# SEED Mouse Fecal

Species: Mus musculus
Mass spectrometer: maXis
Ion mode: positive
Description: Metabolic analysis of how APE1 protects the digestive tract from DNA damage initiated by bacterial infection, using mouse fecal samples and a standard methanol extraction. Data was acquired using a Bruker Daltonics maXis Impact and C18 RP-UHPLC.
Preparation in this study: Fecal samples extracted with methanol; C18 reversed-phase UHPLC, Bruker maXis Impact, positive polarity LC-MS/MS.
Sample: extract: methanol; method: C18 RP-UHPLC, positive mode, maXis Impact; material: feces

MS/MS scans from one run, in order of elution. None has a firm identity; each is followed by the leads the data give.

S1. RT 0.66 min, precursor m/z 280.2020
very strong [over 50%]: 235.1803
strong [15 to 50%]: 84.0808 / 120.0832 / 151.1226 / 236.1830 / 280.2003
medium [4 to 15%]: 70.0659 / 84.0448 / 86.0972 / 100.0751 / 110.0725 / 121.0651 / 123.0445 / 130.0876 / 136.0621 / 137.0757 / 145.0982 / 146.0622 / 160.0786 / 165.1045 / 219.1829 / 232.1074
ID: Tentative composition C15H26N3O2+.
Peak assignments: 280.2003: precursor | 235.1803: C14H23N2O+ (loss of CH3NO) | 151.1226: C9H15N2+ (loss of C6H11NO2) | 145.0982: C6H13N2O2+ (loss of C9H13N) | 123.0445: C7H7O2+ (loss of C8H19N3) | 121.0651: C8H9O+ (loss of C7H17N3O) | 100.0751: C5H10NO+ (loss of C10H16N2O) | 86.0972: C5H12N+ (loss of C10H14N2O2) | 84.0808: C5H10N+ (loss of C10H16N2O2) | 84.0448: C4H6NO+ (loss of C11H20N2O) | 70.0659: C4H8N+

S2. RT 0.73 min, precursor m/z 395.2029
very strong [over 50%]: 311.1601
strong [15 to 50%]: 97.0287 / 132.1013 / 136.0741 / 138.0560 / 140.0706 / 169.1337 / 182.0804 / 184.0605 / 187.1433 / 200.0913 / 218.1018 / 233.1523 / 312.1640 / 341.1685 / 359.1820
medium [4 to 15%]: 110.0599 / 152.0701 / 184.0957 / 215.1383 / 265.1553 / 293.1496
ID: C16H31N2O9+; most likely C16H30N2O9 as [M+H]+. No structure assigned. Class: Carboxylic acids and derivatives.
Peak assignments: 359.1820: C16H27N2O7+ (loss of 2 H2O) | 311.1601: C15H23N2O5+ (loss of CH8O4) | 293.1496: C15H21N2O4+ (loss of CH10O5) | 265.1553: C14H21N2O3+ (loss of C2H10O6) | 218.1018: C9H16NO5+ (loss of C7H15NO4) | 215.1383: C10H19N2O3+ (loss of C6H12O6) | 200.0913: C9H14NO4+ (loss of C7H17NO5) | 187.1433: C9H19N2O2+ | 184.0605: C8H10NO4+ | 182.0804: C9H12NO3+ | 169.1337: C9H17N2O+ | 152.0701: C8H10NO2+ | 140.0706: C7H10NO2+ | 138.0560: C7H8NO2+ | 132.1013: C6H14NO2+ | 110.0599: C6H8NO+ | 97.0287: C5H5O2+

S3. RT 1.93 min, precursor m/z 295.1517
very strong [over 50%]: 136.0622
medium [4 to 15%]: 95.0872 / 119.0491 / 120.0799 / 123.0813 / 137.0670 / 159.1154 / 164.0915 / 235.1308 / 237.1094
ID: By mass alone: 136.0622 C5H6N5+. Commonly read as 136.0622 (protonated adenine), though other structures fit. Formula candidates: C12H19N6O3+ (score 0.33, explains 59%). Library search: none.

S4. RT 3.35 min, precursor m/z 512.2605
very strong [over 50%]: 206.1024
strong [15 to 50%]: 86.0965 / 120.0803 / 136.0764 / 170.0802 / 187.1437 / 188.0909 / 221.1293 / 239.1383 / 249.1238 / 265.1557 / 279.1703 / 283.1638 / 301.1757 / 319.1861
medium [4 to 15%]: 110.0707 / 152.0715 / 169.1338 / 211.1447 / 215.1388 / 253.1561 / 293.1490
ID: Tentative composition C24H38N3O9+.
Peak assignments: 319.1861: C14H27N2O6+ (loss of C10H11NO3) | 301.1757: C14H25N2O5+ | 293.1490: C15H21N2O4+ | 279.1703: C15H23N2O3+ | 265.1557: C14H21N2O3+ | 249.1238: C13H17N2O3+ | 239.1383: C12H19N2O3+ | 221.1293: C12H17N2O2+ | 215.1388: C10H19N2O3+ | 211.1447: C11H19N2O2+ | 206.1024: C8H16NO5+ | 188.0909: C8H14NO4+ | 187.1437: C9H19N2O2+ | 169.1338: C9H17N2O+ | 152.0715: C8H10NO2+ | 136.0764: C8H10NO+ | 120.0803: C8H10N+ | 110.0707: C5H8N3+ | 86.0965: C5H12N+

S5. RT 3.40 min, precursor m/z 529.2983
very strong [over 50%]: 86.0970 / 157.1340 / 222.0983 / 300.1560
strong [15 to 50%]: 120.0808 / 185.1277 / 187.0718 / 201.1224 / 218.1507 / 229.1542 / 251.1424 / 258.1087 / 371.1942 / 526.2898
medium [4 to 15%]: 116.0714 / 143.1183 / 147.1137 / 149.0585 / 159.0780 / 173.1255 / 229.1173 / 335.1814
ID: By mass alone: 157.1340 C8H17N2O+, 143.1183 C7H15N2O+, 120.0808 C8H10N+, 86.0970 C5H12N+. Commonly read as 120.0808 (phenylalanine immonium), 86.0970 (leucine or isoleucine immonium), though other structures fit. Formula candidates: C23H41N6O8+ (score 0.11, explains 81%). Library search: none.

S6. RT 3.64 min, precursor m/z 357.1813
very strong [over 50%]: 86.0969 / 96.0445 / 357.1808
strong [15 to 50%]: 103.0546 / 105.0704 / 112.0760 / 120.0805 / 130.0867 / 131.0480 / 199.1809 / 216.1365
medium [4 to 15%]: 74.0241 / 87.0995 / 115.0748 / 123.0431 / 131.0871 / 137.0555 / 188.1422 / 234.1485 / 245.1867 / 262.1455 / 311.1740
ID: Tentative composition C20H25N2O4+. This spectrum alone may not be enough to confirm it.
Peak assignments: 357.1808: precursor | 234.1485: C14H20NO2+ (loss of C6H5NO2) | 137.0555: C3H9N2O4+ | 130.0867: C6H12NO2+ | 120.0805: C8H10N+ | 115.0748: C6H11O2+ | 112.0760: C6H10NO+ | 105.0704: C8H9+ | 103.0546: C8H7+ | 96.0445: C5H6NO+ | 86.0969: C5H12N+ | 74.0241: C2H4NO2+

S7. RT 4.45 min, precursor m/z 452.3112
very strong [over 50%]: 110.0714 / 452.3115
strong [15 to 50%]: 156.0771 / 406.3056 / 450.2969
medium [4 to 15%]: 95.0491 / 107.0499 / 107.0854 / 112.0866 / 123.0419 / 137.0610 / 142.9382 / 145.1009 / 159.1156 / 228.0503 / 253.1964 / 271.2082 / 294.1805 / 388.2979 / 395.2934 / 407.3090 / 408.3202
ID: C24H42N3O5+; most likely C24H41N3O5 as [M+H]+. No structure assigned. This scan alone may not settle the call.
Peak assignments: 452.3115: precursor | 406.3056: C23H40N3O3+ (loss of CH2O2) | 294.1805: C15H24N3O3+ (loss of C9H18O2) | 156.0771: C6H10N3O2+ | 145.1009: C11H13+ | 123.0419: C5H5N3O+• | 112.0866: C5H10N3+ | 110.0714: C5H8N3+ | 107.0854: C8H11+ | 107.0499: C7H7O+ | 95.0491: C6H7O+

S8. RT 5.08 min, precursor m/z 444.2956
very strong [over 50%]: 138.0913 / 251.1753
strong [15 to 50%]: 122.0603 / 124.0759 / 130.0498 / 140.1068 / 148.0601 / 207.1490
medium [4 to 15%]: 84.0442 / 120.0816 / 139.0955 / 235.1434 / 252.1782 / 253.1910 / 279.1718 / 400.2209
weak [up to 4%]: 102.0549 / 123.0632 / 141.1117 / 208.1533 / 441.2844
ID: Tentatively 2-(17-carboxyheptadecanoylamino)pentanedioic acid, O=C(O)CCCCCCCCCCCCCCCCC(=O)NC(CCC(=O)O)C(=O)O or a related isomer (C23H41NO7, [M+H]+). Class: Carboxylic acids and derivatives.
Peak assignments: 148.0601: C5H10NO4+ | 140.1068: C8H14NO+ | 138.0913: C8H12NO+ | 130.0498: C5H8NO3+ | 124.0759: C7H10NO+ | 122.0603: C7H8NO+ | 120.0816: C8H10N+ | 84.0442: C4H6NO+
Chance of each structure for C23H41NO7 [M+H]+: 2-(17-carboxyheptadecanoylamino)pentanedioic acid, O=C(O)CCCCCCCCCCCCCCCCC(=O)NC(CCC(=O)O)C(=O)O: 14% | O=C(O)CCC(NC(=O)CCCCCCCC1OC1CCCCCCCCO)C(=O)O (in silico): 5% | none of these: 81%

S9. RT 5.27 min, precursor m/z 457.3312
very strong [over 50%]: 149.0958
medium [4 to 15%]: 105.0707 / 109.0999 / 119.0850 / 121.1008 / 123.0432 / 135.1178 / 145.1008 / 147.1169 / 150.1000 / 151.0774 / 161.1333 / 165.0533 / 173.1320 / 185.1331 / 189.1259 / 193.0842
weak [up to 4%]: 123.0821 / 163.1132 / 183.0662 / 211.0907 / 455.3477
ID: Tentative composition C29H45O4+.
Peak assignments: 185.1331: C14H17+ | 173.1320: C13H17+ | 161.1333: C12H17+ | 149.0958: C10H13O+ | 147.1169: C11H15+ | 145.1008: C11H13+ | 135.1178: C10H15+ | 123.0432: C7H7O2+ | 121.1008: C9H13+ | 119.0850: C9H11+ | 105.0707: C8H9+

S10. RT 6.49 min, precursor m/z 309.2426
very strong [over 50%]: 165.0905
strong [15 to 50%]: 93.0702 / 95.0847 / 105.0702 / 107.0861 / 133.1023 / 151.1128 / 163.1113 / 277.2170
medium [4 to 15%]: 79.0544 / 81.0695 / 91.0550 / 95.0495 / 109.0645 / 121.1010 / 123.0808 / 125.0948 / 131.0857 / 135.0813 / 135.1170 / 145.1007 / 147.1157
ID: C19H33O3+; most likely C19H32O3 as [M+H]+. No structure assigned.
Peak assignments: 277.2170: C18H29O2+ (loss of CH4O) | 165.0905: C10H13O2+ (loss of C9H20O) | 163.1113: C11H15O+ (loss of C8H18O2) | 151.1128: C10H15O+ (loss of C9H18O2) | 145.1007: C11H13+ (loss of C8H20O3) | 135.1170: C10H15+ (loss of C9H18O3) | 135.0813: C9H11O+ (loss of C10H22O2) | 131.0857: C10H11+ (loss of C9H22O3) | 123.0808: C8H11O+ (loss of C11H22O2) | 121.1010: C9H13+ (loss of C10H20O3) | 109.0645: C7H9O+ | 107.0861: C8H11+ | 105.0702: C8H9+ | 95.0847: C7H11+ | 95.0495: C6H7O+ | 93.0702: C7H9+ | 91.0550: C7H7+ | 81.0695: C6H9+ | 79.0544: C6H7+

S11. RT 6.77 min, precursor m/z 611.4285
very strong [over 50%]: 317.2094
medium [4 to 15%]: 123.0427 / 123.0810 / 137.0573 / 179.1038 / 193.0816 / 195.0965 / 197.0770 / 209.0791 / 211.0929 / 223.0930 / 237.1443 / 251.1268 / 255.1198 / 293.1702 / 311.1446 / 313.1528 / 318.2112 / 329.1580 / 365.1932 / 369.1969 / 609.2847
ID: Tentatively the lipid FA 18:3;O (C18H30O3, [2M+Na]+). Another ion of the same compound would help confirm this.
Peak assignments: 365.1932: C18H30NaO6+ | 317.2094: C18H30NaO3+ | 255.1198: C11H20NaO5+ | 209.0791: C9H14NaO4+ | 179.1038: C9H16NaO2+ | 137.0573: C6H10NaO2+ | 123.0810: C8H11O+ | 123.0427: C5H8NaO2+
